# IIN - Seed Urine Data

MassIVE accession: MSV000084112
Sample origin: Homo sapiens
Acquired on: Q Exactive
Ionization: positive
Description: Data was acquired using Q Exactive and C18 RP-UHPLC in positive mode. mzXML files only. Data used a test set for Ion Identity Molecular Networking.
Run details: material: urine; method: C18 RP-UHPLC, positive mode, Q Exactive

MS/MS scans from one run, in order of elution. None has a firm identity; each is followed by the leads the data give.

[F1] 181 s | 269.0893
mz:81.0700 int:24 C6H9+ loss of C7H5N2NaO3
mz:84.0445 int:21 C4H6NO+ loss of C9H8NNaO2
mz:95.0855 int:31 C7H11+ loss of C6H3N2NaO3
mz:123.0804 int:39 C8H11O+ loss of C5H3N2NaO2
mz:130.0500 int:79 C5H8NO3+ loss of C8H6NNa
mz:131.0855 int:20 C10H11+ loss of C3H3N2NaO3
mz:145.1012 int:42 C11H13+ loss of C2HN2NaO3
mz:163.1120 int:25
mz:169.1013 int:28
mz:173.0961 int:39 C12H13O+ loss of CHN2NaO2
mz:187.1117 int:50
mz:191.1068 int:41
mz:205.1222 int:38
mz:209.1170 int:20
mz:215.1070 int:41
mz:233.1174 int:53
mz:251.1277 int:36
mz:269.0896 int:100 precursor
Identity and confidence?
Tentatively Antineoplaston A10, O=C1CCC(NC(=O)Cc2ccccc2)C(=O)N1 (C13H14N2O3, [M+Na]+). This ion alone may not settle the call.

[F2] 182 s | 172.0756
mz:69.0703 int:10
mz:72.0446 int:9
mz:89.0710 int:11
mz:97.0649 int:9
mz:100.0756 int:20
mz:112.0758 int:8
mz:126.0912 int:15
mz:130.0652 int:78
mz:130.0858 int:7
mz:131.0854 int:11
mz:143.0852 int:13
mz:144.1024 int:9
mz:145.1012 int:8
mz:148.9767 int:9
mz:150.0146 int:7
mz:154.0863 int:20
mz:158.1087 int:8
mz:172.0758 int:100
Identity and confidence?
Ion formula C11H10NO+; adduct and structure open.

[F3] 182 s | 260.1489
mz:61.0401 int:10
mz:83.0605 int:13
mz:84.0446 int:23
mz:85.1013 int:8 C6H13+ loss of C6H9NO5
mz:129.0658 int:32
mz:130.0499 int:100
mz:130.1225 int:12
mz:131.0534 int:10
mz:147.0764 int:30
mz:149.0485 int:6
mz:154.1228 int:41 C9H16NO+ loss of C3H6O4
mz:172.1333 int:30 C9H18NO2+ loss of C3H4O3
mz:189.0783 int:11
mz:196.1334 int:26 C11H18NO2+ loss of CH2O2 + H2O
mz:207.0882 int:12
mz:214.1442 int:15 C11H20NO3+ loss of CH2O2
mz:233.0694 int:10
mz:251.0796 int:7
What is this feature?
Ion formula C12H22NO5+; adduct and structure open. A better scan would help confirm this.

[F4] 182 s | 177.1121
mz:55.0547 int:2
mz:57.0704 int:10 C4H9+ loss of C4H8O4
mz:59.0496 int:4 C3H7O+ loss of C5H10O3
mz:75.0443 int:10 C3H7O2+ loss of C5H10O2
mz:103.0390 int:100 C4H7O3+ loss of C4H10O
mz:104.0422 int:2
mz:121.0495 int:4 C4H9O4+ loss of C4H8
Which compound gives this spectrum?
[M+H]+ of C8H16O4, probably (2-butoxyethoxy)acetic acid, CCCCOCCOCC(=O)O. Likely class: Carboxylic acids and derivatives.
Chance of each structure for C8H16O4 [M+H]+: (2-butoxyethoxy)acetic acid, CCCCOCCOCC(=O)O 72%; other 28%

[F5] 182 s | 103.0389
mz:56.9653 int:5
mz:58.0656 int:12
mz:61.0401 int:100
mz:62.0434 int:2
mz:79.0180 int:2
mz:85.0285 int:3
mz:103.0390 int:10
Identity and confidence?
Tentative composition C4H7O3+. May be an in-source fragment. Some main peaks are unassigned, so the spectrum may be mixed.

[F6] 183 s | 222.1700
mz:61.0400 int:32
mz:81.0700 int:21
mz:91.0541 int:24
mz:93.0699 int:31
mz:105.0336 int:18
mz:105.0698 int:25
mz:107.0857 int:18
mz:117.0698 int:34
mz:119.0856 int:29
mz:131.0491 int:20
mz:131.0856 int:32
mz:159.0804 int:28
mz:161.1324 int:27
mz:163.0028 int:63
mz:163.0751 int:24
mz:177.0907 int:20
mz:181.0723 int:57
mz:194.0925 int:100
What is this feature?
Tentative composition C10H24NO4+. This ion alone may not settle the call. Some main peaks are unassigned, so the spectrum may be mixed.

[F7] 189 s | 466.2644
mz:71.0494 int:26 C4H7O+
mz:81.0700 int:40 C6H9+
mz:99.0805 int:24 C6H11O+
mz:105.0699 int:24 C8H9+
mz:107.0856 int:24 C8H11+
mz:109.1012 int:26 C8H13+
mz:121.1012 int:32 C9H13+
mz:125.0961 int:39 C8H13O+
mz:127.1118 int:35 C8H15O+
mz:133.1012 int:100 C10H13+
mz:143.1068 int:53 C8H15O2+
mz:145.1012 int:33 C11H13+
mz:147.1169 int:24 C11H15+
mz:151.1118 int:50 C10H15O+
mz:159.1170 int:21 C12H15+
mz:201.1637 int:25 C15H21+
mz:219.1745 int:39 C15H23O+
mz:237.1850 int:51 C15H25O2+
Best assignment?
C21H40NO10+; most likely C21H36O10 as [M+NH4]+. No structure assigned.

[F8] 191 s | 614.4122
mz:86.0965 int:100 C5H12N+
mz:87.1000 int:3
mz:129.0659 int:2
mz:130.0501 int:5 C5H8NO3+
mz:147.0766 int:2
mz:199.1805 int:93 C11H23N2O+
mz:200.1841 int:6
mz:227.1755 int:67 C12H23N2O2+
mz:228.1790 int:4
mz:231.1705 int:6 C11H23N2O3+
mz:271.1657 int:3
mz:344.2549 int:9 C17H34N3O4+
What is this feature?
C30H56N5O8+; most likely C30H55N5O8 as [M+H]+. No structure assigned.

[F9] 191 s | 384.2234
mz:85.0285 int:16 C4H5O2+
mz:103.0389 int:7 C4H7O3+
mz:107.0856 int:7 C8H11+
mz:113.0233 int:8 C5H5O3+
mz:114.0662 int:90
mz:121.1012 int:8 C9H13+
mz:131.0339 int:7 C5H7O4+
mz:133.1010 int:5 C10H13+
mz:137.0961 int:19 C9H13O+
mz:141.0182 int:5 C6H5O4+
mz:141.0910 int:8 C8H13O2+
mz:149.0962 int:10 C10H13O+
mz:149.1326 int:8 C11H17+
mz:151.1118 int:8 C10H15O+
mz:159.0288 int:7 C6H7O5+
mz:165.1274 int:41 C11H17O+
mz:191.1431 int:11 C13H19O+ loss of C3H15NO8
mz:209.1536 int:100 C13H21O2+ loss of C3H13NO7
Annotation?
Tentative composition C16H34NO9+. This spectrum alone may not be enough to confirm it.

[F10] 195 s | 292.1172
mz:67.0545 int:4
mz:81.0700 int:5 C6H9+
mz:95.0855 int:5 C7H11+ loss of C8H7NO5
mz:115.0544 int:3
mz:119.0854 int:4
mz:120.0809 int:7 C8H10N+ loss of C7H8O5
mz:130.0499 int:3
mz:144.1020 int:19 C7H14NO2+ loss of C8H4O3
mz:171.0440 int:6 C11H7O2+ loss of C4H11NO3
mz:173.1328 int:6 C13H17+ loss of C2HNO5
mz:175.0755 int:5 C11H11O2+ loss of C4H7NO3
mz:191.1062 int:4
mz:203.0703 int:100 C12H11O3+ loss of C3H7NO2
mz:204.0737 int:6
mz:209.1533 int:5
mz:219.1382 int:3
mz:227.1468 int:3
mz:255.1585 int:4
Which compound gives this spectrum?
C15H18NO5+; most likely C15H17NO5 as [M+H]+. No structure assigned.

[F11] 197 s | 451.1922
mz:61.0400 int:36
mz:133.1012 int:14 C10H13+
mz:137.0596 int:22 C8H9O2+
mz:149.1325 int:12 C11H17+
mz:151.1116 int:38 C10H15O+
mz:169.1223 int:13 C10H17O2+
mz:179.1065 int:21 C11H15O2+
mz:189.0542 int:15 C11H9O3+
mz:197.1168 int:17 C11H17O3+
mz:203.0701 int:88 C12H11O3+
mz:203.1430 int:21 C14H19O+
mz:204.0737 int:16
mz:215.1278 int:21 C11H19O4+
mz:221.1538 int:22 C14H21O2+
mz:223.1690 int:8 C14H23O2+
mz:239.1637 int:13 C14H23O3+
mz:274.1433 int:100
mz:275.1475 int:29
Identity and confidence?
C21H32NaO9+; most likely C21H32O9 as [M+Na]+. No structure assigned. This ion alone may not settle the call.

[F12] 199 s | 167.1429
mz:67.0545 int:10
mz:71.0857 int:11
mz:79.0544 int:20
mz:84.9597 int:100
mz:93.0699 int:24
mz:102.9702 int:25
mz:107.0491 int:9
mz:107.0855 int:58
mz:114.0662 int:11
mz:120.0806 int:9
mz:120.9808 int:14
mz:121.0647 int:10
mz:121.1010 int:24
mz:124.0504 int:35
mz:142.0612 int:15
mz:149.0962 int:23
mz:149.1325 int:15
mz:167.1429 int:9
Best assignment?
Ion formula C11H19O+; adduct and structure open.

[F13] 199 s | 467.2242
mz:67.0545 int:4 C5H7+
mz:81.0700 int:7 C6H9+
mz:93.0698 int:10 C7H9+
mz:99.0803 int:7 C6H11O+
mz:107.0855 int:6 C8H11+
mz:113.0960 int:13 C7H13O+
mz:121.1012 int:8 C9H13+
mz:135.1166 int:7 C10H15+
mz:139.1116 int:11 C9H15O+
mz:149.1325 int:64 C11H17+
mz:159.1168 int:4
mz:165.0910 int:100 C10H13O2+
mz:166.0944 int:4
mz:167.1429 int:8 C11H19O+
mz:177.1273 int:12 C12H17O+
mz:195.1378 int:24 C12H19O2+
mz:213.1485 int:20 C12H21O3+
mz:231.1588 int:11 C12H23O4+
What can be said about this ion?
Tentative composition C19H35N2O11+.

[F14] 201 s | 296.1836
mz:61.0401 int:36
mz:70.0654 int:47 C4H8N+
mz:79.0543 int:16 C6H7+
mz:84.0445 int:23 C4H6NO+
mz:85.0285 int:100 C4H5O2+
mz:93.0698 int:13 C7H9+
mz:105.0700 int:33 C8H9+ loss of C8H17NO4
mz:107.0854 int:32 C8H11+ loss of C8H15NO4
mz:119.0854 int:13 C9H11+ loss of C7H15NO4
mz:121.1010 int:21 C9H13+ loss of C7H13NO4
mz:129.0656 int:21
mz:130.0499 int:58 C5H8NO3+ loss of C11H18O
mz:131.0858 int:21 C10H11+ loss of C6H15NO4
mz:147.0764 int:29
mz:149.0962 int:38 C10H13O+ loss of C6H13NO3
mz:261.1484 int:14 C16H21O3+ loss of H2O + NH3
mz:278.1745 int:43 C16H24NO3+ loss of H2O
mz:296.1851 int:29 precursor
Annotation?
Tentative composition C16H26NO4+.

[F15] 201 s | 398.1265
mz:84.0809 int:57 C5H10N+
mz:85.0285 int:34 C4H5O2+
mz:100.0757 int:32 C5H10NO+
mz:102.0912 int:95 C5H12NO+
mz:131.0490 int:55 C9H7O+
mz:149.0595 int:47 C9H9O2+
mz:161.0963 int:28 C11H13O+
mz:167.0338 int:100 C8H7O4+
mz:169.1334 int:31
mz:177.0912 int:43 C11H13O2+
mz:203.1428 int:51 C14H19O+ loss of C4H5NO6S
mz:204.1463 int:23
mz:205.0858 int:45 C12H13O3+ loss of C6H11NO4S
mz:210.0447 int:27
mz:223.0968 int:74 C12H15O4+ loss of C6H9NO3S
mz:266.1066 int:54 C10H20NO5S+ loss of C8H4O2
mz:277.1431 int:36 C16H21O4+ loss of C2H3NO3S
mz:318.1695 int:95 C18H24NO4+ loss of SO3
Which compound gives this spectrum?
Tentative composition C18H24NO7S+. A better scan would help confirm this.

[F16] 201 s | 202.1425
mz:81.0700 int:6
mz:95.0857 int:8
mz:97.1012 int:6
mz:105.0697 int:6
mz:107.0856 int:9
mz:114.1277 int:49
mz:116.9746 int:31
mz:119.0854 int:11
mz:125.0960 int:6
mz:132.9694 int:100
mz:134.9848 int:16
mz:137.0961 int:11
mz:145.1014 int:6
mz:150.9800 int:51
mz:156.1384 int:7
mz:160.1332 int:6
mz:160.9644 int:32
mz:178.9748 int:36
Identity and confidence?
Tentative composition C10H20NO3+. Some main peaks are unassigned, so the spectrum may be mixed.

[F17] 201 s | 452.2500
mz:61.0400 int:12
mz:71.0494 int:9 C4H7O+
mz:95.0855 int:6 C7H11+
mz:107.0855 int:7 C8H11+
mz:109.1012 int:5 C8H13+
mz:125.0960 int:7 C8H13O+
mz:135.1168 int:5 C10H15+
mz:137.0961 int:5 C9H13O+
mz:149.1323 int:5 C11H17+
mz:177.1635 int:6 C13H21+
mz:187.1481 int:5 C14H19+
mz:197.0808 int:4 C10H13O4+
mz:205.1587 int:22 C14H21O+
mz:213.0908 int:29 C14H13O2+
mz:223.1693 int:100 C14H23O2+
mz:224.1729 int:7
mz:241.1797 int:35 C14H25O3+
mz:277.1404 int:5
Identity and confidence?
C20H38NO10+; most likely C20H34O10 as [M+NH4]+. No structure assigned.

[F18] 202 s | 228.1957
mz:67.0545 int:11 C5H7+ loss of C8H19NO2
mz:73.0286 int:48 C3H5O2+ loss of C10H21N
mz:79.0543 int:14 C6H7+ loss of C7H19NO2
mz:81.0336 int:11 C5H5O+ loss of C8H21NO
mz:81.0699 int:70 C6H9+ loss of C7H17NO2
mz:85.0284 int:82 C4H5O2+ loss of C9H21N
mz:107.0854 int:12 C8H11+ loss of C5H15NO2
mz:109.0648 int:14 C7H9O+ loss of C6H17NO
mz:121.1011 int:23 C9H13+ loss of C4H13NO2
mz:123.1166 int:12 C9H15+ loss of C4H11NO2
mz:145.1011 int:11
mz:147.1167 int:34 C11H15+ loss of C2H11NO2
mz:149.0961 int:23
mz:165.1274 int:18 C11H17O+ loss of C2H9NO
mz:167.0702 int:23
mz:169.1222 int:100 C10H17O2+ loss of C3H9N
mz:209.1171 int:19
mz:228.1957 int:30 precursor
Identity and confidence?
C13H26NO2+; most likely C13H26NO2 as [M]+. No structure assigned.

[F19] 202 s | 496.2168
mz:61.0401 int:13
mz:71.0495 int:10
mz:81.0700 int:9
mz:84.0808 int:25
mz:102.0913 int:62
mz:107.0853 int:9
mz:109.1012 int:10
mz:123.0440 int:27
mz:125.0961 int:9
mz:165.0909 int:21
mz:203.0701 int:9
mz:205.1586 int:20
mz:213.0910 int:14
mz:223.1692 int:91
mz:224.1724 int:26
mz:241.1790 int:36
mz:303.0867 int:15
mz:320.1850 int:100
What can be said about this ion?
Mass differences fit C6H8O6 to 320.1850. By mass alone: 125.0961 C8H13O+, 123.0440 C7H7O2+, 109.1012 C8H13+, 107.0853 C8H11+, 102.0913 C5H12NO+, 84.0808 C5H10N+, 81.0700 C6H9+, 71.0495 C4H7O+. Commonly read as 84.0808 (lysine or pipecolate immonium), though other structures fit.

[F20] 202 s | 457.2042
mz:61.0401 int:4
mz:85.0285 int:4 C4H5O2+
mz:85.0651 int:6 C5H9O+
mz:133.1013 int:2
mz:161.0963 int:6 C11H13O+
mz:199.1483 int:2
mz:203.1434 int:6 C14H19O+
mz:205.1216 int:13 C13H17O2+
mz:207.1010 int:9 C12H15O3+
mz:221.1189 int:4
mz:221.1539 int:3
mz:245.1541 int:8 C16H21O2+
mz:263.1633 int:28 C16H23O3+ loss of C4H11NaO7
mz:264.1679 int:2
mz:280.1615 int:3
mz:281.0778 int:6
mz:281.1718 int:100 C14H26NaO4+ loss of C6H8O6
mz:282.1765 int:8
Best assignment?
C20H34NaO10+; most likely C20H34O10 as [M+Na]+. No structure assigned. This ion alone may not settle the call.

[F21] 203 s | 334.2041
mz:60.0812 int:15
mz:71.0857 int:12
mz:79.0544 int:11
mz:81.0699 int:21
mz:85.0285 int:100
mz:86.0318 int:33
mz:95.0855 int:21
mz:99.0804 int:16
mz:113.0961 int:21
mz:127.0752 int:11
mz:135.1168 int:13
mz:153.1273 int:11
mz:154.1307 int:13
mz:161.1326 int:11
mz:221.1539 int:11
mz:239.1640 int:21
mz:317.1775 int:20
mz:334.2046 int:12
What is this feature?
Mass differences fit NH3 to 317.1775. By mass alone: 161.1326 C12H17+, 153.1273 C10H17O+, 135.1168 C10H15+, 127.0752 C7H11O2+, 113.0961 C7H13O+, 99.0804 C6H11O+, 95.0855 C7H11+, 85.0285 C4H5O2+, 81.0699 C6H9+, 79.0544 C6H7+, 71.0857 C5H11+, 60.0812 C3H10N+. Commonly read as 85.0285 (the acylcarnitine marker), though other structures fit.

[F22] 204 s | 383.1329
mz:61.0400 int:5
mz:69.0701 int:4 C5H9+
mz:85.0284 int:5 C4H5O2+
mz:107.0491 int:30 C7H7O+
mz:111.1168 int:2
mz:114.0663 int:3
mz:141.0181 int:5 C6H5O4+
mz:147.0441 int:5 C9H7O2+
mz:151.0390 int:18 C8H7O3+
mz:159.0287 int:3
mz:161.0961 int:96 C11H13O+
mz:162.0994 int:4
mz:163.1118 int:5 C11H15O+
mz:189.0909 int:62 C12H13O2+ loss of C6H10O7
mz:190.0943 int:3
mz:207.1015 int:100 C12H15O3+ loss of C6H8O6
mz:208.1047 int:6
Annotation?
Tentative composition C18H23O9+.

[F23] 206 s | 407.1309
mz:81.0700 int:28 C6H9+
mz:93.0699 int:30 C7H9+
mz:95.0855 int:29 C7H11+
mz:99.0440 int:14 C5H7O2+
mz:107.0855 int:19 C8H11+
mz:109.1012 int:20 C8H13+
mz:121.1009 int:12 C9H13+
mz:133.1010 int:16 C10H13+
mz:135.1167 int:64 C10H15+
mz:149.1325 int:100 C11H17+
mz:150.1358 int:19
mz:159.1167 int:21 C12H15+
mz:177.1275 int:50 C12H17O+
mz:195.1381 int:57 C12H19O2+
mz:196.1414 int:11
mz:213.0887 int:45 C12H14NaO2+ loss of C6H10O7
mz:213.1483 int:11 C12H21O3+ loss of C6H3NaO6
mz:231.0991 int:99 C12H16NaO3+ loss of C6H8O6
Annotation?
C18H24NaO9+; most likely C18H24O9 as [M+Na]+. No structure assigned.

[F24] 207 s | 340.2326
mz:59.0496 int:76 C3H7O+
mz:70.0654 int:4
mz:72.0810 int:12
mz:98.0601 int:8
mz:103.0753 int:16 C5H11O2+
mz:114.0664 int:4
mz:117.0910 int:5 C6H13O2+
mz:123.0440 int:10 C7H7O2+
mz:131.0703 int:90 C6H11O3+
mz:138.0913 int:8
mz:147.0441 int:5 C9H7O2+ loss of C6H27NO5
mz:161.0596 int:8 C10H9O2+ loss of C5H25NO5
mz:171.0438 int:4
mz:189.0546 int:67
mz:190.0580 int:5
mz:257.0699 int:6
mz:260.1278 int:100
mz:261.1313 int:14
Which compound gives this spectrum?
C15H34NO7+; most likely C15H30O7 as [M+NH4]+. No structure assigned.
Chance of each structure for C15H30O7 [M+NH4]+: CC(O)COC(C)COC(C)COC(C)COC(C)C(=O)O (in silico) 13%; other 87%

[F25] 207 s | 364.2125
mz:60.0812 int:14 C3H10N+
mz:69.0701 int:10 C5H9+
mz:81.0700 int:9 C6H9+
mz:85.0285 int:100 C4H5O2+
mz:93.0698 int:16 C7H9+
mz:95.0855 int:5 C7H11+
mz:107.0492 int:16 C7H7O+
mz:107.0856 int:17 C8H11+
mz:109.0649 int:6 C7H9O+
mz:109.1013 int:5 C8H13+
mz:121.0648 int:10 C8H9O+
mz:135.1169 int:22 C10H15+
mz:141.0181 int:8 C6H5O4+
mz:144.1020 int:5 C7H14NO2+
mz:153.1275 int:6 C10H17O+
mz:180.1017 int:7 C10H14NO2+ loss of C10H16O3
mz:211.0964 int:7 C11H15O4+ loss of C9H15NO
mz:364.2129 int:48 precursor
Which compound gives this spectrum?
Tentative composition C20H30NO5+.
